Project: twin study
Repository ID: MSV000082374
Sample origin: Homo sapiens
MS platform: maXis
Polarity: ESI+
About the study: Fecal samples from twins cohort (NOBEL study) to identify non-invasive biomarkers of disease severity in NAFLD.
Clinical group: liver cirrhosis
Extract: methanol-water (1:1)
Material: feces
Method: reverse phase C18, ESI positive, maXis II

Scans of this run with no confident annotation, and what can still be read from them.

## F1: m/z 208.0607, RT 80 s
{162.0544  999 C9H8NO2+ (CH2O2 lost); 193.0844  158; 190.0493  112 C10H8NO3+ (H2O lost); 208.0621  102 C10H10NO4+ precursor; 163.0320  97; 136.0764  66; 205.0316  61; 148.0916  59; 174.0218  59; 121.0670  53; 84.9569  51; 150.0948  49; 196.0328  49; 129.0848  46}
Call: Ion C10H10NO4+, likely [M+H]+ of C10H9NO4; structure open.

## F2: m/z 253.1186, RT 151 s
{239.1029  999 C11H15N2O4+ (CH2 lost); 221.0916  269 C11H13N2O3+ (CH4O lost); 149.0729  229; 253.1198  198 C12H17N2O4+ precursor; 150.0753  156 C5H12NO4+; 137.0746  153; 207.0741  139; 251.1234  125; 168.1178  110; 214.0962  108; 193.1299  102; 170.0499  99; 209.0653  96; 168.0867  91}
Call: Ion C12H17N2O4+, likely [M+H]+ of C12H16N2O4; structure open.

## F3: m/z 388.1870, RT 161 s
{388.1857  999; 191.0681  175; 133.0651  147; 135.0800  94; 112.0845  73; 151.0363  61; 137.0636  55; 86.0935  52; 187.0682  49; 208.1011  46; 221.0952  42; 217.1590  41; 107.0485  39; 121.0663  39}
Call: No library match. No confident formula.
